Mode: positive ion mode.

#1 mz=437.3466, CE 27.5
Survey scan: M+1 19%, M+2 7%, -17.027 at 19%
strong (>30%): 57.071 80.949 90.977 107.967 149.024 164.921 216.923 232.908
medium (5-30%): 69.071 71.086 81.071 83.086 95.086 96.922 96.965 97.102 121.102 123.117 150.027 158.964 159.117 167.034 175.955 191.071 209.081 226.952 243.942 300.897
The ion is C26H46NO4+. The selected precursor is its M+1 isotope peak. Eluted at 516 s.

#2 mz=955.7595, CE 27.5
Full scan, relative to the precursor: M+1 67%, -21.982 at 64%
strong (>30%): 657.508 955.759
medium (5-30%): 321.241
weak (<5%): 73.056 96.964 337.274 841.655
Ion formula probably C57H104NaO9+. Eluted at 504 s.

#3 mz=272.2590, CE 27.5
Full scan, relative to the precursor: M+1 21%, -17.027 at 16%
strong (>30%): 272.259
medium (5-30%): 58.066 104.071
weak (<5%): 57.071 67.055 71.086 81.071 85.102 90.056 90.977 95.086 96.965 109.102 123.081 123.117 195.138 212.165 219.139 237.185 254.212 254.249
Likely 2-(Dodecyldimethylammonio)acetate, CCCCCCCCCCCC[N+](C)(C)CC(=O)[O-] or a close isomer (C16H33NO2, [M+H]+). Confidence 0.72. Eluted at 515 s.
Structure candidates for C16H33NO2 [M+H]+, most likely first: 2-(Dodecyldimethylammonio)acetate, CCCCCCCCCCCC[N+](C)(C)CC(=O)[O-], p=0.72 | not listed, p=0.28

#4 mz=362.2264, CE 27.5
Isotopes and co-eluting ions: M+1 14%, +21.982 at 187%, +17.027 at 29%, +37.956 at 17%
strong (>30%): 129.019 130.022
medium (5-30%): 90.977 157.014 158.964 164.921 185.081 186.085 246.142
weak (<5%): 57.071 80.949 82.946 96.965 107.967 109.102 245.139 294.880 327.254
[M+H]+ of C18H32O7, probably Tributyl citrate, CCCCOC(=O)CC(O)(CC(=O)OCCCC)C(=O)OCCCC. Likely class: Carboxylic acids and derivatives. The selected precursor is its M+1 isotope peak. Confidence 0.77. Eluted at 508 s.

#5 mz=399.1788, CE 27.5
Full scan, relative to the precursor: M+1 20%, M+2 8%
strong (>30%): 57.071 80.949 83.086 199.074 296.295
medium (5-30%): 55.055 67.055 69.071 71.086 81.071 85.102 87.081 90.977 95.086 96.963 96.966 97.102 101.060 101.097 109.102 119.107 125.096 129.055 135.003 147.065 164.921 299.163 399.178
The ion is C18H32KO7+. Likely class: Carboxylic acids and derivatives. Another ion of the same compound would help confirm this. Confidence 0.97. Eluted at 510 s.

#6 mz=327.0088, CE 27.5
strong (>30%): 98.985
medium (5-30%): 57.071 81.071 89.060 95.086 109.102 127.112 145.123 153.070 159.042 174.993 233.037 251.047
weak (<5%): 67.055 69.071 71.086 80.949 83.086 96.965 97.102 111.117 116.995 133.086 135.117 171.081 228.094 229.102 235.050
Ion formula probably C9H19Cl3O4P+. The spectrum may be mixed. Eluted at 516 s.

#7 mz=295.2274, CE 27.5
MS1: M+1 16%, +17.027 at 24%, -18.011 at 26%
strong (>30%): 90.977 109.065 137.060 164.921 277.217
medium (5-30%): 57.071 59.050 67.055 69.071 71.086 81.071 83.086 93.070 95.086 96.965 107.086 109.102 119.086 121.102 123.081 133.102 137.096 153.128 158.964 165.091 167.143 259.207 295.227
Losses from the precursor: H2O to 277.217, 2 H2O to 259.207. The ion is C18H31O3+. Confidence 0.99. Eluted at 509 s.

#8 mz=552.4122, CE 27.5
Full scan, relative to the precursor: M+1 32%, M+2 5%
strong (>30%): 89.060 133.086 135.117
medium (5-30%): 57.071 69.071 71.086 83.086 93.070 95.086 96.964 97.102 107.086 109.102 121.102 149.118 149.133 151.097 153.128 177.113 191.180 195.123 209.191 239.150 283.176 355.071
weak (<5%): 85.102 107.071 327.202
Ion formula probably C28H58NO9+. Confidence 0.64. Eluted at 506 s.

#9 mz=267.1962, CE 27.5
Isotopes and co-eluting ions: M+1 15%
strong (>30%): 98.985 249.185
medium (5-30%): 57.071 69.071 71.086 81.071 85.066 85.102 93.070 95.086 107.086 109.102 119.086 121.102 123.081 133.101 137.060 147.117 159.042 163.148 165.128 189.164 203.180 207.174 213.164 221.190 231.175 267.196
Losses from the precursor: H2O to 249.185, 2 H2O to 231.175, 3 H2O to 213.164, CH2O2 + H2O to 203.180. The ion is C16H27O3+. Confidence 0.96. Eluted at 507 s.

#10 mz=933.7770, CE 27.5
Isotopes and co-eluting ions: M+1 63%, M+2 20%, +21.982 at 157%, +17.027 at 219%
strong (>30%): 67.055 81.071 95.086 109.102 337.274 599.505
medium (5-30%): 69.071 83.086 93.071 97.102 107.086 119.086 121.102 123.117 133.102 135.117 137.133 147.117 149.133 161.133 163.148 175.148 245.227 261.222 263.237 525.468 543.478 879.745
Ion formula probably C57H105O9+. Eluted at 504 s.

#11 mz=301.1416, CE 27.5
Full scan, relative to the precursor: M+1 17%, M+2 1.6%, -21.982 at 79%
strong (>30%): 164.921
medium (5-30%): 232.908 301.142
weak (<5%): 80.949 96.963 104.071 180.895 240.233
The ion is C16H22NaO4+. Another ion of the same compound would help confirm this. Much of the strong signal is not assigned to this ion. Eluted at 509 s.

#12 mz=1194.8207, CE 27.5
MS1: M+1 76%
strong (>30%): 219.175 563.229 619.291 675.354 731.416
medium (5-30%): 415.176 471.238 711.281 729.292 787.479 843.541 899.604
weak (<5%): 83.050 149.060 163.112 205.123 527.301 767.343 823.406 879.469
Ion formula probably C73H112NO12+. Eluted at 514 s.

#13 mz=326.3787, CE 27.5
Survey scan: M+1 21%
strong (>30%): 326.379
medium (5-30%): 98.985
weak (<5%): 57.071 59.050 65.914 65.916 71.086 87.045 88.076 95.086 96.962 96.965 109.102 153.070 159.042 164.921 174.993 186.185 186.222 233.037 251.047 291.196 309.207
Ion formula probably C22H48N+. Eluted at 509 s.

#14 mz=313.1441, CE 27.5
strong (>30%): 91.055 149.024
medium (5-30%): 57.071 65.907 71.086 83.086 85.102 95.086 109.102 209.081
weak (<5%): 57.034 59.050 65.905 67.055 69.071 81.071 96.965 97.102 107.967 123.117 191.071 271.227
Likely Benzyl butyl phthalate, CCCCOC(=O)c1ccccc1C(=O)OCc1ccccc1 or a close isomer (C19H20O4, [M+H]+). Likely class: Benzene and substituted derivatives. Confidence 0.87. The spectrum may be mixed. Eluted at 512 s.
Structure candidates for C19H20O4 [M+H]+, most likely first: Benzyl butyl phthalate, CCCCOC(=O)c1ccccc1C(=O)OCc1ccccc1, p=0.87 | not listed, p=0.13

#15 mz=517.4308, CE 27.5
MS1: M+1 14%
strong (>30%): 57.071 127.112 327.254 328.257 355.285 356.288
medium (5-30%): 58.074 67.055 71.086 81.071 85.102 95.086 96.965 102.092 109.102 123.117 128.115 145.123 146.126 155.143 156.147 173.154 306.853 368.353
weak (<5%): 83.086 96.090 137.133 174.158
The ion is C29H58NO6+. Likely class: Glycerolipids. The selected precursor is its M+1 isotope peak. Confidence 0.98. Eluted at 506 s.

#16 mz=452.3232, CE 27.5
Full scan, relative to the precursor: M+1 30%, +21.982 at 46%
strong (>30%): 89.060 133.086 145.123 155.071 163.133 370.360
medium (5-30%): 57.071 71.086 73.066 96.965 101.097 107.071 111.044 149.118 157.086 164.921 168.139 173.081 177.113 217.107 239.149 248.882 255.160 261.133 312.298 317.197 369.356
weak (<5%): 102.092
[M+NH4]+ of C22H42O8, probably Bis[2-(2-butoxyethoxy)ethyl] hexandioate, CCCCOCCOCCOC(=O)CCCCC(=O)OCCOCCOCCCC. Confidence 0.70. Eluted at 505 s.
Structure candidates for C22H42O8 [M+NH4]+, most likely first: Bis[2-(2-butoxyethoxy)ethyl] hexandioate, CCCCOCCOCCOC(=O)CCCCC(=O)OCCOCCOCCCC, p=0.70 | not listed, p=0.30

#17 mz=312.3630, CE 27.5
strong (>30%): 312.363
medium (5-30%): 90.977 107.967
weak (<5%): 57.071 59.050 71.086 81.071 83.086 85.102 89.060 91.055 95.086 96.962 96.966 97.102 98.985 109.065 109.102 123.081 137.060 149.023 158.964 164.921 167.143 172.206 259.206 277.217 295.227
Ion formula probably C21H46N+. This spectrum alone may not be enough to confirm it. The spectrum may be mixed. Eluted at 510 s.

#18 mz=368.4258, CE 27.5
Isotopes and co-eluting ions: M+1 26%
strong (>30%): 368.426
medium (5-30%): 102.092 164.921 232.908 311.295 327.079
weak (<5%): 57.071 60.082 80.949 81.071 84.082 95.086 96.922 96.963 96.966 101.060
Ion formula probably C25H54N+. This spectrum alone may not be enough to confirm it. Eluted at 509 s.

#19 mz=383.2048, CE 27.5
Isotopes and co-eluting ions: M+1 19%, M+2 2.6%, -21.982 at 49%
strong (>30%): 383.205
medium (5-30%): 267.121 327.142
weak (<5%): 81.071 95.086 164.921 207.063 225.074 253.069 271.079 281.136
The ion is C18H32NaO7+. Eluted at 511 s.

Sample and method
Organism or sample type: Homo sapiens
Instrument: Thermo Q Exactive Orbitrap
Clinical group: healthy
Extract: hexane phase (neutral lipids)
Material: adipose tissue
This injection: sample source: Gluteal WAT; extraction phase: HEX; chromatography: Reversed phase; Thermo Accucore C18 (150 x 2.1mm,2.6um)
Project: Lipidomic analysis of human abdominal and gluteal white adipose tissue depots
